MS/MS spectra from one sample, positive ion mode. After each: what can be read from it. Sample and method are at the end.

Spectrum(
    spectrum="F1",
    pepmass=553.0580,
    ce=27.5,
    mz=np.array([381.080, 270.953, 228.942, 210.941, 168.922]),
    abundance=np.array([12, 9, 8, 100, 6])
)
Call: Reads as inorganic or metal-containing ion. Confidence 0.80.

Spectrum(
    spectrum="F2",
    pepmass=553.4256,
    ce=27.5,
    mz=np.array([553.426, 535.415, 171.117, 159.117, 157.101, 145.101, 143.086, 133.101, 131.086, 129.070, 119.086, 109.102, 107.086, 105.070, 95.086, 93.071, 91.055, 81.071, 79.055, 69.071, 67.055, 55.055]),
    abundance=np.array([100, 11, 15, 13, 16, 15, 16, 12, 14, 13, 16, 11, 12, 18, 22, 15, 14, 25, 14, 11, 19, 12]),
    annotation=["precursor", "C36H55O3+ loss of H2O", "C13H15+", "C12H15+", "C12H13+", "C11H13+", "C11H11+", "C10H13+", "C10H11+", "C10H9+", "C9H11+", "C8H13+", "C8H11+", "C8H9+", "C7H11+", "C7H9+", "C7H7+", "C6H9+", "C6H7+", "C5H9+", "C5H7+", "C4H7+"]
)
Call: Tentative composition C36H57O4+. Confidence 0.52.

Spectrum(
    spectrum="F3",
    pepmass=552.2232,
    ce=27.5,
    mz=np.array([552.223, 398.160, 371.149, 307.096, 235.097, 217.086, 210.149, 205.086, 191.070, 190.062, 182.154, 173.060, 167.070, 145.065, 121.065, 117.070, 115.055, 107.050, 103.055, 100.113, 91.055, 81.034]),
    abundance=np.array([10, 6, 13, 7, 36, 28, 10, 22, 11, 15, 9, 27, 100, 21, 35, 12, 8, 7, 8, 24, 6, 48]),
    annotation=["precursor", "C22H24NO6+", "C21H23O6+", "C19H15O4+", "C13H15O4+", "C13H13O3+", "C12H20NO2+", "C12H13O3+", "C11H11O3+", "C11H10O3+•", "C11H20NO+", "C11H9O2+", "C9H11O3+", "C10H9O+", "C8H9O+", "C9H9+", "C9H7+", "C7H7O+", "C8H7+", "C6H14N+", "C7H7+", "C5H5O+"]
)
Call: Tentative composition C30H34NO9+. Confidence 0.67.

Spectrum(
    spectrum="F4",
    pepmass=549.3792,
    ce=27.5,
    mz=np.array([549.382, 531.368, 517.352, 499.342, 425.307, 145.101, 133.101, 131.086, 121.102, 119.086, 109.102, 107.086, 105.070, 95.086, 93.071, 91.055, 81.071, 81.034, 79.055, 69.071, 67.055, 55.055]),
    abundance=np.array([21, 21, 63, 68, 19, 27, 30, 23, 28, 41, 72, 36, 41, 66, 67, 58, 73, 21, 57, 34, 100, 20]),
    annotation=["precursor", "C32H51O6+ loss of H2O", "C31H49O6+ loss of CH4O", "C31H47O5+ loss of CH6O2", "", "C11H13+", "C10H13+", "C10H11+", "C9H13+", "C9H11+", "C8H13+", "C8H11+", "C8H9+", "C7H11+", "C7H9+", "C7H7+", "C6H9+", "C5H5O+", "C6H7+", "C5H9+", "C5H7+", "C4H7+"]
)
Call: Tentative composition C32H53O7+.

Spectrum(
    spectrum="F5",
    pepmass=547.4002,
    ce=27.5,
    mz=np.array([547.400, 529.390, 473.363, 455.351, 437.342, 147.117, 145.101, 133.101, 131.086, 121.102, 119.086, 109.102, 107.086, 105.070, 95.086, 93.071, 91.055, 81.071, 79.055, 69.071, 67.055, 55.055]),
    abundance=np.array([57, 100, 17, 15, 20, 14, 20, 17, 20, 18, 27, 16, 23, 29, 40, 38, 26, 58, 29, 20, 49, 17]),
    annotation=["precursor", "C33H53O5+ loss of H2O", "C30H49O4+ loss of C3H6O2", "", "C30H45O2+", "C11H15+", "C11H13+", "C10H13+", "C10H11+", "C9H13+", "C9H11+", "C8H13+", "C8H11+", "C8H9+", "C7H11+", "C7H9+", "C7H7+", "C6H9+", "C6H7+", "C5H9+", "C5H7+", "C4H7+"]
)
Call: Tentative composition C33H55O6+. Confidence 0.81.

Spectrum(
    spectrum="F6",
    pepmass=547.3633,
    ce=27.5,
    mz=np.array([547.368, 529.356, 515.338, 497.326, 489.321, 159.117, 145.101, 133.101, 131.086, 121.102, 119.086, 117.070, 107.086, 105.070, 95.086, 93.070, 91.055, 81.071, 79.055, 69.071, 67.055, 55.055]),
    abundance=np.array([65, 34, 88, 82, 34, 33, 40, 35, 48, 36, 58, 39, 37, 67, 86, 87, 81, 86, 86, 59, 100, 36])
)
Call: Precursor loses CH4O to 515.338. Low-mass fragments fit 159.117 C12H15+, 145.101 C11H13+, 133.101 C10H13+, 131.086 C10H11+, 121.102 C9H13+, 119.086 C9H11+, 117.070 C9H9+, 107.086 C8H11+, 105.070 C8H9+, 95.086 C7H11+, 93.070 C7H9+, 91.055 C7H7+, 81.071 C6H9+. No confident formula. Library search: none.

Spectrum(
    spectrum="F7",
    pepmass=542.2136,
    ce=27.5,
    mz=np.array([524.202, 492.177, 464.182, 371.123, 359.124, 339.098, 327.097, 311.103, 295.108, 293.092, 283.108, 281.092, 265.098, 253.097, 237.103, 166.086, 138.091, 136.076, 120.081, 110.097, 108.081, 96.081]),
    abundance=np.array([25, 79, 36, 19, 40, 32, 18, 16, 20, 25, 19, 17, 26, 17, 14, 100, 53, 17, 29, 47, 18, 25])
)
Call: Low-mass fragments fit 138.091 C8H12NO+, 136.076 C8H10NO+, 120.081 C8H10N+, 110.097 C7H12N+, 108.081 C7H10N+, 96.081 C6H10N+. No confident formula. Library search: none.

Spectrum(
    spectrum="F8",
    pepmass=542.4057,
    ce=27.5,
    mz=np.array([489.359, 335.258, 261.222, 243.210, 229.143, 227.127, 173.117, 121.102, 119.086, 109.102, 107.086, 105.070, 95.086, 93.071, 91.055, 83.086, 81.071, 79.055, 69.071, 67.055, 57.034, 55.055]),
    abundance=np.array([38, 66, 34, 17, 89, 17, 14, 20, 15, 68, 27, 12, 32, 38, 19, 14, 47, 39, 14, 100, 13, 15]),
    annotation=["C30H49O5+ loss of 2 H2O + NH3", "C21H35O3+", "C18H29O+", "", "C12H21O4+", "", "C9H17O3+", "C9H13+", "C9H11+", "C8H13+", "C8H11+", "C8H9+", "C7H11+", "C7H9+", "C7H7+", "C6H11+", "C6H9+", "C6H7+", "C5H9+", "C5H7+", "C3H5O+", "C4H7+"]
)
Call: Tentative composition C30H56NO7+.

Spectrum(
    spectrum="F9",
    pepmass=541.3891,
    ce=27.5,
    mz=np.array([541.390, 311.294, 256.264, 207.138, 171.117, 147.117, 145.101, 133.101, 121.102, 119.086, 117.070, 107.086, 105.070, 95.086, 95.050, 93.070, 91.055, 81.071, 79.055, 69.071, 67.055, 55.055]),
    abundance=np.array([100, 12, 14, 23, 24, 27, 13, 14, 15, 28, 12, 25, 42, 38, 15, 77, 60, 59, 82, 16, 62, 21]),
    annotation=["precursor", "", "", "C13H19O2+", "C13H15+", "C11H15+", "C11H13+", "C10H13+", "C9H13+", "C9H11+", "C9H9+", "C8H11+", "C8H9+", "C7H11+", "C6H7O+", "C7H9+", "C7H7+", "C6H9+", "C6H7+", "C5H9+", "C5H7+", "C4H7+"]
)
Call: Tentative composition C34H53O5+.

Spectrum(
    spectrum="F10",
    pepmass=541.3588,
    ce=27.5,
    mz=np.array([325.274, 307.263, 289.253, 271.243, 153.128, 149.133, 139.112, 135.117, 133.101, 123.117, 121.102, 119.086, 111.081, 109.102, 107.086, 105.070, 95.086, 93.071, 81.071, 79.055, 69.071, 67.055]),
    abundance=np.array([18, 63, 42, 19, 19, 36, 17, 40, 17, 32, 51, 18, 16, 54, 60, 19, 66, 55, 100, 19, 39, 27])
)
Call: Low-mass fragments fit 153.128 C10H17O+, 149.133 C11H17+, 139.112 C9H15O+, 135.117 C10H15+, 133.101 C10H13+, 123.117 C9H15+, 121.102 C9H13+, 119.086 C9H11+, 111.081 C7H11O+, 109.102 C8H13+, 107.086 C8H11+, 105.070 C8H9+, 95.086 C7H11+, 93.071 C7H9+, 81.071 C6H9+. No confident formula. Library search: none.

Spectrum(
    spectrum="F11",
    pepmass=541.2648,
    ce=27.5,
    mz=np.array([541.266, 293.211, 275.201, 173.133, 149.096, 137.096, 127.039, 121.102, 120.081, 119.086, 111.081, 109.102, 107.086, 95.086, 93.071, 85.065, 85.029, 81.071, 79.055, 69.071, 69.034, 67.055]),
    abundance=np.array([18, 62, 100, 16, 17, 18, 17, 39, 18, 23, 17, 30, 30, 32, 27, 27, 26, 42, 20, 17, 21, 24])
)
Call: Tentative formulas, best first: C27H41O11+ (83% of fragment height). If right, neutral C27H40O11, [M+H]+. If C27H41O11+: assigned ions: 293.211 C18H29O3+, 275.201 C18H27O2+, 173.133 C13H17+, 149.096 C10H13O+, 137.096 C9H13O+, 127.039 C6H7O3+, 121.102 C9H13+, 119.086 C9H11+, 111.081 C7H11O+, 109.102 C8H13+, 107.086 C8H11+, 95.086 C7H11+, 93.071 C7H9+, 85.065 C5H9O+, 85.029 C4H5O2+, 81.071 C6H9+, 79.055 C6H7+, 69.071 C5H9+, 69.034 C4H5O+, 67.055 C5H7+. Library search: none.

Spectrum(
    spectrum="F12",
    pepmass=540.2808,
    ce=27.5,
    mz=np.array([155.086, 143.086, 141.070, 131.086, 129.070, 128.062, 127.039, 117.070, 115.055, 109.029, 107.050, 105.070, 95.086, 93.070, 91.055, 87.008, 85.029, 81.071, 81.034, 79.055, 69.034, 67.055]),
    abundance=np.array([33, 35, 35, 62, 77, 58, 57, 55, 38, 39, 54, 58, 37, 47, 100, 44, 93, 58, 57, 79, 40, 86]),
    annotation=["C12H11+", "C11H11+", "C11H9+", "C10H11+", "C10H9+", "C10H8+•", "C6H7O3+", "C9H9+", "C9H7+", "C6H5O2+", "C7H7O+", "C8H9+", "C7H11+", "C7H9+", "C7H7+", "C3H3O3+", "C4H5O2+", "C6H9+", "C5H5O+", "C6H7+", "C4H5O+", "C5H7+"]
)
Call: Tentative composition C27H42NO10+. Confidence 0.83.

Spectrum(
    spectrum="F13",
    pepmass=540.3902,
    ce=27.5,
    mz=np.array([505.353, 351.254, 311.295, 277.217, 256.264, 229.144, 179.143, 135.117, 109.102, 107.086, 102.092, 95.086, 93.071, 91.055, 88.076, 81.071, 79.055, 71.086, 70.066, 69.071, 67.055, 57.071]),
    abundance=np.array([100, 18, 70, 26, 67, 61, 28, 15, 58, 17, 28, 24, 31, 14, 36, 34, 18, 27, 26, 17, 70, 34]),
    annotation=["C30H49O6+ loss of H2O + NH3", "C21H35O4+", "C20H39O2+", "C18H29O2+", "C16H34NO+", "C12H21O4+", "C12H19O+", "C10H15+", "C8H13+", "C8H11+", "", "C7H11+", "C7H9+", "C7H7+", "", "C6H9+", "C6H7+", "C5H11+", "", "C5H9+", "C5H7+", "C4H9+"]
)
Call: Tentative composition C30H54NO7+. Confidence 0.78.

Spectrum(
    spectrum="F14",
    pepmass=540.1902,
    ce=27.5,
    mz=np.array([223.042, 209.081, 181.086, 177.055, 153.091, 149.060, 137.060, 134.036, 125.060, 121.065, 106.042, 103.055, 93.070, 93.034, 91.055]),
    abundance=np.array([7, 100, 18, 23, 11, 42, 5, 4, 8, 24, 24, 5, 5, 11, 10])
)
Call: Low-mass fragments fit 125.060 C7H9O2+, 121.065 C8H9O+, 103.055 C8H7+, 93.034 C6H5O+, 91.055 C7H7+. Tentative formulas, best first: C25H34NO10S+ (97% of fragment height); C19H35NNaO15+ (97% of fragment height). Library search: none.

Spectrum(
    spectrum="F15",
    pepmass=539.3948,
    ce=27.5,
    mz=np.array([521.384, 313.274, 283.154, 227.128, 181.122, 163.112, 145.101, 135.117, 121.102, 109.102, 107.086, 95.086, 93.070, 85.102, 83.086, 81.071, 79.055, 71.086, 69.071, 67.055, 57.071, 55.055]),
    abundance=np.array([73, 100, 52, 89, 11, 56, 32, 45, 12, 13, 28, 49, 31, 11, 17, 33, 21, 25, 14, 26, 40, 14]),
    annotation=["C31H53O6+ loss of H2O", "C19H37O3+", "C15H23O5+", "C12H19O4+", "C11H17O2+", "C11H15O+", "C11H13+", "C10H15+", "C9H13+", "C8H13+", "C8H11+", "C7H11+", "C7H9+", "C6H13+", "C6H11+", "C6H9+", "C6H7+", "C5H11+", "C5H9+", "C5H7+", "C4H9+", "C4H7+"]
)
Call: Tentative composition C31H55O7+.

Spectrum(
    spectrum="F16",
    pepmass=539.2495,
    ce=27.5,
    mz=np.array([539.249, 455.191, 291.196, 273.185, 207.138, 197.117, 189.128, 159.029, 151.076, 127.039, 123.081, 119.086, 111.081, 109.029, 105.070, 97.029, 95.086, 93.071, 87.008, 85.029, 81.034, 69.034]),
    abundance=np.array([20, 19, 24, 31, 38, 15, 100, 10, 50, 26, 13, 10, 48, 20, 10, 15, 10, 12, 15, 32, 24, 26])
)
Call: Tentative formulas, best first: C27H39O11+ (95% of fragment height). If right, neutral C27H38O11, [M+H]+. If C27H39O11+: fragment formulas: 455.191 C22H31O10+, 291.196 C18H27O3+, 273.185 C18H25O2+, 207.138 C13H19O2+, 197.117 C11H17O3+, 189.128 C13H17O+, 159.029 C6H7O5+, 151.076 C9H11O2+, 127.039 C6H7O3+, 123.081 C8H11O+, 119.086 C9H11+, 111.081 C7H11O+, 109.029 C6H5O2+, 105.070 C8H9+, 97.029 C5H5O2+, 95.086 C7H11+, 93.071 C7H9+, 87.008 C3H3O3+, 85.029 C4H5O2+, 81.034 C5H5O+, 69.034 C4H5O+. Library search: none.

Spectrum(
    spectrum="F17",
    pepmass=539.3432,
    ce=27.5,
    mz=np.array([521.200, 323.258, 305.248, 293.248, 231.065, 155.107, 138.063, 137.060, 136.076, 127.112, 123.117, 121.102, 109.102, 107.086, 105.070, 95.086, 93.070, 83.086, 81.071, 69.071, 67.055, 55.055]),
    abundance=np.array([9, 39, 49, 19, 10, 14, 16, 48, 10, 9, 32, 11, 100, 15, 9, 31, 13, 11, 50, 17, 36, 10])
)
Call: Low-mass fragments fit 155.107 C9H15O2+, 136.076 C8H10NO+, 127.112 C8H15O+, 123.117 C9H15+, 121.102 C9H13+, 109.102 C8H13+, 107.086 C8H11+, 105.070 C8H9+, 95.086 C7H11+, 93.070 C7H9+, 83.086 C6H11+, 81.071 C6H9+. No confident formula. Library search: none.

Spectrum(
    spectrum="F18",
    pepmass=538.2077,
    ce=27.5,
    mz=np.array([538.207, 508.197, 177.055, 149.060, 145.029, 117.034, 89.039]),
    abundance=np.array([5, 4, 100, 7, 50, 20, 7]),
    annotation=["precursor", "C28H30NO8+ loss of CH2O", "C10H9O3+", "C9H9O2+", "C9H5O2+", "C8H5O+", "C7H5+"]
)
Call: Tentative composition C29H32NO9+. Confidence 0.81.

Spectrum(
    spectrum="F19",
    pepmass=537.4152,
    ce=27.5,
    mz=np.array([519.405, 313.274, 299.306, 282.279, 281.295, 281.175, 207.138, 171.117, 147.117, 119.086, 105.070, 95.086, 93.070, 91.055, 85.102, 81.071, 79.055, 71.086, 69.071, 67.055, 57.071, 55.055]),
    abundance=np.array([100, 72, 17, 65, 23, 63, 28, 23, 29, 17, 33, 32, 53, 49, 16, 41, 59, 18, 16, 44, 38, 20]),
    annotation=["C32H55O5+ loss of H2O", "C19H37O3+", "", "", "", "C16H25O4+", "C13H19O2+", "C13H15+", "C11H15+", "C9H11+", "C8H9+", "C7H11+", "C7H9+", "C7H7+", "C6H13+", "C6H9+", "C6H7+", "C5H11+", "C5H9+", "C5H7+", "C4H9+", "C4H7+"]
)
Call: Tentative composition C32H57O6+.

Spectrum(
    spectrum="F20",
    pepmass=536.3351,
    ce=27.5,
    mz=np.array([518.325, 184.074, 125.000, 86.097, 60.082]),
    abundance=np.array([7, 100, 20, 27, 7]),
    annotation=["C26H49NO7P+ loss of H2O", "C5H15NO4P+", "C2H6O4P+", "C5H12N+", "C3H10N+"]
)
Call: Likely formula C26H50NO8P ([M+H]+, ion C26H51NO8P+). Confidence 0.97.

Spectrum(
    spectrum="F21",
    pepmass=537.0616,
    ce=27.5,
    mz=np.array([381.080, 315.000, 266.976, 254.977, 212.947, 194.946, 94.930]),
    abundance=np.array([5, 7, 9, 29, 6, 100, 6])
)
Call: Reads as inorganic or metal-containing ion. Confidence 0.80.

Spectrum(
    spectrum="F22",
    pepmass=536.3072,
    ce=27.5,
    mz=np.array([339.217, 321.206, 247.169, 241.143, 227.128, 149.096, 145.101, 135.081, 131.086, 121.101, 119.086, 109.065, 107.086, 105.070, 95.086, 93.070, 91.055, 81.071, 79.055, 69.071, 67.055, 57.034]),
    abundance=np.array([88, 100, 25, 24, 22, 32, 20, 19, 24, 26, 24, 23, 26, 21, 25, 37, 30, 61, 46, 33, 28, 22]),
    annotation=["C19H31O5+", "", "C16H23O2+", "C13H21O4+", "C12H19O4+", "C10H13O+", "C11H13+", "C9H11O+", "C10H11+", "C9H13+", "C9H11+", "C7H9O+", "C8H11+", "C8H9+", "C7H11+", "C7H9+", "C7H7+", "C6H9+", "C6H7+", "C5H9+", "C5H7+", "C3H5O+"]
)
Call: Likely formula C25H42O11 ([M+NH4]+, ion C25H46NO11+). Confidence 0.98.

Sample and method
Organism listed for the study: Solanum nigrum
Instrument: Q Exactive
Study: Reference metabolome of Solanum nigrum, several tissues, redundant spectra removed
